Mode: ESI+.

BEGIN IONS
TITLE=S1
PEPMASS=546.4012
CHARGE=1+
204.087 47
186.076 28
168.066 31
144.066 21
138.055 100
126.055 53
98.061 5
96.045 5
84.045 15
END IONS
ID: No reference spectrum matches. No confident formula. Low-mass fragments fit 144.066 C6H10NO3+, 126.055 C6H8NO2+, 98.061 C5H8NO+, 96.045 C5H6NO+, 84.045 C4H6NO+. Often a marker: 84.045 (glutamate or glutamine fragment); isomers are possible. It comes off at 10.2 min.

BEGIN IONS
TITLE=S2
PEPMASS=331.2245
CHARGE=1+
331.224 100 precursor
313.274 13
257.248 2
239.237 4 C16H31O+ (C3HNaO2 lost)
221.226 1 C16H29+ (C3H3NaO3 lost)
151.149 1
137.133 1 C10H17+ (C9H15NaO3 lost)
123.117 3 C9H15+
111.117 1 C8H15+
109.102 6 C8H13+
99.117 1
97.102 3 C7H13+
95.086 12 C7H11+
93.070 1 C7H9+
85.102 8 C6H13+
83.086 5 C6H11+
81.071 7 C6H9+
79.055 1 C6H7+
END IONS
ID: The ion is C19H32NaO3+. Another ion of the same compound would help confirm this. It comes off at 10.2 min.

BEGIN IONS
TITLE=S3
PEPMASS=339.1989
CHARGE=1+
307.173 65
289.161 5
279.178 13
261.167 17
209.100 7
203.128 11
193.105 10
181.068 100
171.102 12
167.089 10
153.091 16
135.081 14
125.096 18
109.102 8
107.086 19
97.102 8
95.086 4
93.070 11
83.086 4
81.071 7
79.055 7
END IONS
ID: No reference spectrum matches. Candidate ion formulas, none certain: C19H31O3S+ 0.46. Losses from the precursor: CH4O to 307.173, C2H4O2 to 279.178. Low-mass fragments fit 135.081 C9H11O+, 125.096 C8H13O+, 109.102 C8H13+, 107.086 C8H11+, 97.102 C7H13+, 93.070 C7H9+, 81.071 C6H9+, 79.055 C6H7+. It comes off at 10.2 min.

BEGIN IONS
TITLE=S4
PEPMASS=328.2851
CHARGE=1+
311.258 29 C19H35O3+ (NH3 lost)
279.232 100 C18H31O2+ (CH7NO lost)
261.221 28 C18H29O+ (CH9NO2 lost)
243.211 16 C18H27+ (CH11NO3 lost)
173.132 6 C13H17+ (C6H21NO3 lost)
165.127 10 C11H17O+ (C8H21NO2 lost)
163.148 7 C12H19+ (C7H19NO3 lost)
161.133 5 C12H17+ (C7H21NO3 lost)
153.127 7 C10H17O+ (C9H21NO2 lost)
149.133 5 C11H17+ (C8H21NO3 lost)
147.117 27 C11H15+ (C8H23NO3 lost)
139.112 8 C9H15O+ (C10H23NO2 lost)
137.133 7 C10H17+ (C9H21NO3 lost)
135.117 11 C10H15+ (C9H23NO3 lost)
131.086 5 C10H11+ (C9H27NO3 lost)
125.096 7 C8H13O+
123.117 9 C9H15+
121.101 13 C9H13+
119.086 5 C9H11+
109.102 16 C8H13+
107.086 10 C8H11+
99.081 32 C6H11O+
97.102 9 C7H13+
95.086 26 C7H11+
93.070 8 C7H9+
83.086 7 C6H11+
81.071 27 C6H9+
79.055 5 C6H7+
END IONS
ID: Likely formula C19H34O3 ([M+NH4]+, ion C19H38NO3+). It comes off at 10.2 min.

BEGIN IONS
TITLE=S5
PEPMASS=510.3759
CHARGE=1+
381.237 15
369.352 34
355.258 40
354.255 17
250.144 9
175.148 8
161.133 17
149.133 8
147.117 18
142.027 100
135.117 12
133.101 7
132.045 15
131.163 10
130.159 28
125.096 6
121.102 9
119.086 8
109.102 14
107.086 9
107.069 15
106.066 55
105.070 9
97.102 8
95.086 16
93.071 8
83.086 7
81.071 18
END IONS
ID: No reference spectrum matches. No confident formula. Low-mass fragments fit 161.133 C12H17+, 149.133 C11H17+, 147.117 C11H15+, 135.117 C10H15+, 133.101 C10H13+, 130.159 C8H20N+, 125.096 C8H13O+, 121.102 C9H13+, 119.086 C9H11+, 109.102 C8H13+, 107.086 C8H11+, 106.066 C7H8N+, 105.070 C8H9+, 97.102 C7H13+, 95.086 C7H11+, 93.071 C7H9+, 83.086 C6H11+, 81.071 C6H9+. It comes off at 10.1 min.

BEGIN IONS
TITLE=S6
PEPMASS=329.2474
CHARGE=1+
329.247 100 precursor
311.237 10 C22H31O+ (H2O lost)
280.235 27
215.179 10 C16H23+ (C6H10O2 lost)
201.164 9 C15H21+ (C7H12O2 lost)
187.148 9 C14H19+ (C8H14O2 lost)
175.148 10 C13H19+ (C9H14O2 lost)
173.133 12 C13H17+ (C9H16O2 lost)
163.148 8 C12H19+ (C10H14O2 lost)
161.133 13 C12H17+ (C10H16O2 lost)
159.117 11 C12H15+ (C10H18O2 lost)
149.133 9 C11H17+ (C11H16O2 lost)
147.117 17 C11H15+ (C11H18O2 lost)
145.101 13 C11H13+ (C11H20O2 lost)
135.117 12 C10H15+ (C12H18O2 lost)
133.101 14 C10H13+ (C12H20O2 lost)
131.086 15 C10H11+ (C12H22O2 lost)
121.101 16 C9H13+
119.086 14 C9H11+
117.070 10 C9H9+
109.102 13 C8H13+
107.086 13 C8H11+
105.070 12 C8H9+
99.081 11 C6H11O+
95.086 18 C7H11+
93.070 16 C7H9+
91.055 14 C7H7+
81.071 20 C6H9+
END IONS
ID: The ion is C22H33O2+. Likely class: Fatty Acyls. It comes off at 10.2 min.

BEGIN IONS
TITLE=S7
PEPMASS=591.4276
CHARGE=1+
573.374 4
429.373 9 C29H49O2+ (C6H10O5 lost)
411.362 100 C29H47O+ (C6H12O6 lost)
367.246 5
109.102 3
95.086 6 C7H11+
81.071 12 C6H9+
END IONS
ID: Tentatively CCC(CCC(C)C1CCC2C3C(=O)C=C4CC(OC5OC(CO)C(O)C(O)C5O)CCC4(C)C3CCC12C)C(C)C or a related isomer (C35H58O7, [M+H]+). This scan alone may not settle the call. It comes off at 10.3 min.
Chance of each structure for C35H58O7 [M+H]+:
CCC(CCC(C)C1CCC2C3C(=O)C=C4CC(OC5OC(CO)C(O)C(O)C5O)CCC4(C)C3CCC12C)C(C)C (0.60)
other (0.40)

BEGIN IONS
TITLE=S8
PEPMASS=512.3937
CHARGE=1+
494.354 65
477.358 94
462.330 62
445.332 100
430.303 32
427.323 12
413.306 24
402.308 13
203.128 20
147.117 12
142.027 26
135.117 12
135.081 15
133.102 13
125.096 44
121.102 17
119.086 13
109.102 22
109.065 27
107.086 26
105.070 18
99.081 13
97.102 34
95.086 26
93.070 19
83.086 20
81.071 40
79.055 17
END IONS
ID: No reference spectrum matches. No confident formula. Losses from the precursor: H2O + NH3 to 477.358. Low-mass fragments fit 147.117 C11H15+, 135.117 C10H15+, 133.102 C10H13+, 125.096 C8H13O+, 121.102 C9H13+, 119.086 C9H11+, 109.102 C8H13+, 109.065 C7H9O+, 107.086 C8H11+, 105.070 C8H9+, 99.081 C6H11O+, 97.102 C7H13+, 95.086 C7H11+, 93.070 C7H9+, 83.086 C6H11+, 81.071 C6H9+, 79.055 C6H7+. It comes off at 10.2 min.

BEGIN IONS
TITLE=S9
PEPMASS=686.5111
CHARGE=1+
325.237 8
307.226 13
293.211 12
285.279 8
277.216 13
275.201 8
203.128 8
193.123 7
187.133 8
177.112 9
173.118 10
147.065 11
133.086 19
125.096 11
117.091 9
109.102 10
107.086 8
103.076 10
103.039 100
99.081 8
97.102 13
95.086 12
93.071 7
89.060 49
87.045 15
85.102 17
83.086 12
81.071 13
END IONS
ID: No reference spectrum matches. No confident formula. Low-mass fragments fit 173.118 C9H17O3+, 133.086 C6H13O3+, 125.096 C8H13O+, 117.091 C6H13O2+, 109.102 C8H13+, 107.086 C8H11+, 103.076 C5H11O2+, 103.039 C4H7O3+, 99.081 C6H11O+, 97.102 C7H13+, 95.086 C7H11+, 93.071 C7H9+, 89.060 C4H9O2+, 87.045 C4H7O2+, 85.102 C6H13+, 83.086 C6H11+, 81.071 C6H9+. Often a marker: 133.086 (polyethylene glycol unit), 89.060 (polyethylene glycol unit); isomers are possible. It comes off at 10.2 min.

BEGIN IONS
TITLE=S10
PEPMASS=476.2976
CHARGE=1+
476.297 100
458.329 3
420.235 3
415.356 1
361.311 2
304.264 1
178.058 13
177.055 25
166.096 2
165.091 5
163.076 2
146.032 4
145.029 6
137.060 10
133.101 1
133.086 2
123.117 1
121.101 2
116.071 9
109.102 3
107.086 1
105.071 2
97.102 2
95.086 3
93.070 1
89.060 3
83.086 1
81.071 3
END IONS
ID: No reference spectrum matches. No confident formula. Losses from the precursor: C4H8 to 420.235. Low-mass fragments fit 133.086 C6H13O3+, 121.101 C9H13+, 116.071 C5H10NO2+, 109.102 C8H13+, 107.086 C8H11+, 105.071 C8H9+, 97.102 C7H13+, 95.086 C7H11+, 89.060 C4H9O2+, 83.086 C6H11+, 81.071 C6H9+. It comes off at 10.2 min.

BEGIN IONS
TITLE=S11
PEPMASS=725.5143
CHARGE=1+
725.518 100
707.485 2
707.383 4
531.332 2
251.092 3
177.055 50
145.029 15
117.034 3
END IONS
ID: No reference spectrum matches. Candidate ion formulas, none certain: C48H69O5+ 0.36. It comes off at 10.1 min.

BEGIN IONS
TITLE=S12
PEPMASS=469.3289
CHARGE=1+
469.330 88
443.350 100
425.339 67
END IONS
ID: Tentative composition C25H45N2O6+. This scan alone may not settle the call. It comes off at 10.3 min.

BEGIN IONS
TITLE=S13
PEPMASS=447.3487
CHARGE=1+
447.348 100 precursor
429.346 1
391.284 1 C24H39O4+ (C4H8 lost)
377.354 1
377.270 1 C23H37O4+ (C5H10 lost)
363.253 1 C22H35O4+ (C6H12 lost)
349.237 1 C21H33O4+ (C7H14 lost)
335.222 1 C20H31O4+ (C8H16 lost)
321.206 3 C19H29O4+ (C9H18 lost)
307.190 2 C18H27O4+ (C10H20 lost)
293.175 3 C17H25O4+ (C11H22 lost)
279.159 3 C16H23O4+ (C12H24 lost)
265.143 5 C15H21O4+ (C13H26 lost)
251.128 10 C14H19O4+ (C14H28 lost)
237.112 11 C13H17O4+
223.097 13 C12H15O4+
209.081 10 C11H13O4+
195.065 14 C10H11O4+
191.106 1 C12H15O2+
183.065 1 C9H11O4+
181.050 4 C9H9O4+
177.091 1 C11H13O2+
166.094 1
165.091 2 C10H13O2+
151.075 1 C9H11O2+
99.008 1 C4H3O3+
95.086 1 C7H11+
85.102 1 C6H13+
END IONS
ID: Tentative composition C28H47O4+. It comes off at 10.3 min.

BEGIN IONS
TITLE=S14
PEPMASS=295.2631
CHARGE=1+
263.237 86 C18H31O+ (CH4O lost)
245.227 100 C18H29+ (CH6O2 lost)
189.164 18
175.148 24
165.128 13 C11H17O+ (C8H18O lost)
163.148 24 C12H19+ (C7H16O2 lost)
161.133 34 C12H17+ (C7H18O2 lost)
151.112 16 C10H15O+ (C9H20O lost)
149.133 31 C11H17+ (C8H18O2 lost)
147.117 34 C11H15+ (C8H20O2 lost)
137.133 14 C10H17+ (C9H18O2 lost)
137.096 13 C9H13O+ (C10H22O lost)
135.117 32 C10H15+ (C9H20O2 lost)
133.101 43 C10H13+ (C9H22O2 lost)
123.117 30 C9H15+ (C10H20O2 lost)
121.101 35 C9H13+ (C10H22O2 lost)
119.086 28 C9H11+ (C10H24O2 lost)
111.117 30 C8H15+ (C11H20O2 lost)
109.102 52 C8H13+ (C11H22O2 lost)
107.086 28 C8H11+ (C11H24O2 lost)
105.070 21 C8H9+ (C11H26O2 lost)
97.102 65 C7H13+ (C12H22O2 lost)
97.065 16 C6H9O+ (C13H26O lost)
95.086 68 C7H11+
93.070 26 C7H9+
91.055 15 C7H7+
83.086 66 C6H11+
81.071 74 C6H9+
END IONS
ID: Likely formula C19H34O2 ([M+H]+, ion C19H35O2+). It comes off at 10.2 min.

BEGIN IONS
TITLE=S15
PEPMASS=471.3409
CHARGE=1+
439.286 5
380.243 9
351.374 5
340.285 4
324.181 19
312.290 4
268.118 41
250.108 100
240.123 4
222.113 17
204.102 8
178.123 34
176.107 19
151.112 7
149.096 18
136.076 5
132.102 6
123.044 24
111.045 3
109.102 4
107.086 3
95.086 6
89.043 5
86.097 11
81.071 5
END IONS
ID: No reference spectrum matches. No confident formula. Low-mass fragments fit 136.076 C8H10NO+, 132.102 C6H14NO2+, 123.044 C7H7O2+, 95.086 C7H11+, 86.097 C5H12N+. It comes off at 10.2 min.

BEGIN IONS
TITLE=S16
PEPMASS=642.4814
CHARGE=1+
625.452 4
417.336 9
329.305 4 C20H41O3+
285.279 8 C18H37O2+
235.117 6 C10H19O6+
207.123 3
191.092 5 C8H15O5+
177.112 8 C8H17O4+
163.097 4
147.102 5 C7H15O3+
147.065 11 C6H11O4+
133.086 20 C6H13O3+
131.070 5 C6H11O3+
123.044 9 C7H7O2+
117.091 8 C6H13O2+
111.117 3
103.076 12 C5H11O2+
103.039 100 C4H7O3+
97.102 7 C7H13+
95.086 3
89.060 47 C4H9O2+
87.045 14 C4H7O2+
85.102 17 C6H13+
83.086 6 C6H11+
81.071 4
END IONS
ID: Tentatively CCCCCCCCCCCCCCOCCOCCOCCOCCOCCOCCOCCOCCOCC(=O)O or a related isomer (C32H64O11, [M+NH4]+). It comes off at 10.2 min.
Chance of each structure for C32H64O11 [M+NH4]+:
CCCCCCCCCCCCCCOCCOCCOCCOCCOCCOCCOCCOCCOCC(=O)O (0.59)
other (0.41)

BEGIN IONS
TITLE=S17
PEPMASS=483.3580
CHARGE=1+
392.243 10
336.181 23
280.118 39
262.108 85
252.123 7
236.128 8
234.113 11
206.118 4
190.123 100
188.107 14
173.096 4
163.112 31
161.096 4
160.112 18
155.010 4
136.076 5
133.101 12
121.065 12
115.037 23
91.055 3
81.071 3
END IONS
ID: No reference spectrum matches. No confident formula. Low-mass fragments fit 160.112 C11H14N+, 136.076 C8H10NO+, 133.101 C10H13+, 121.065 C8H9O+. It comes off at 10.2 min.

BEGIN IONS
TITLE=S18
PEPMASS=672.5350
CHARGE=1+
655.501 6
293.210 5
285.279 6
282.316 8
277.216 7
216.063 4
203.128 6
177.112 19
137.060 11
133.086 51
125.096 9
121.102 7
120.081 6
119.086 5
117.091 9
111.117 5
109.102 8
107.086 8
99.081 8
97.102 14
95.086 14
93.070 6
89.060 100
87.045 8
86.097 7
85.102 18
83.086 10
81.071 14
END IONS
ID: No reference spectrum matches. No confident formula. Low-mass fragments fit 133.086 C6H13O3+, 125.096 C8H13O+, 121.102 C9H13+, 120.081 C8H10N+, 119.086 C9H11+, 117.091 C6H13O2+, 109.102 C8H13+, 107.086 C8H11+, 99.081 C6H11O+, 97.102 C7H13+, 95.086 C7H11+, 93.070 C7H9+, 89.060 C4H9O2+, 87.045 C4H7O2+, 86.097 C5H12N+, 85.102 C6H13+, 83.086 C6H11+, 81.071 C6H9+. Often a marker: 133.086 (polyethylene glycol unit), 89.060 (polyethylene glycol unit); isomers are possible. It comes off at 10.2 min.

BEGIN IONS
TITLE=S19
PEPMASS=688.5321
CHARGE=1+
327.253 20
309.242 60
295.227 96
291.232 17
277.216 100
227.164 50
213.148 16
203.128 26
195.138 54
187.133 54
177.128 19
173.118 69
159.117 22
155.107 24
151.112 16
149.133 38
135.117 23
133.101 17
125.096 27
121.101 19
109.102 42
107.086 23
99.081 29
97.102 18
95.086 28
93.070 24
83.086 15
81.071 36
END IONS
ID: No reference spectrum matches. Candidate ion formulas, none certain: C45H70NO4+ 0.18. Low-mass fragments fit 173.118 C9H17O3+, 159.117 C12H15+, 151.112 C10H15O+, 149.133 C11H17+, 135.117 C10H15+, 133.101 C10H13+, 125.096 C8H13O+, 121.101 C9H13+, 109.102 C8H13+, 107.086 C8H11+, 99.081 C6H11O+, 97.102 C7H13+, 95.086 C7H11+, 93.070 C7H9+, 83.086 C6H11+, 81.071 C6H9+. It comes off at 10.2 min.

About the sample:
Sample origin: Mus musculus
MS platform: Q Exactive
Preparation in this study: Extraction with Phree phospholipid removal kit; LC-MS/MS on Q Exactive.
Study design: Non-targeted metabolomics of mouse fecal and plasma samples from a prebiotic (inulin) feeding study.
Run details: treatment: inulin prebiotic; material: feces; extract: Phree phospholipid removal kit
Project: Plasma and Fecal Samples
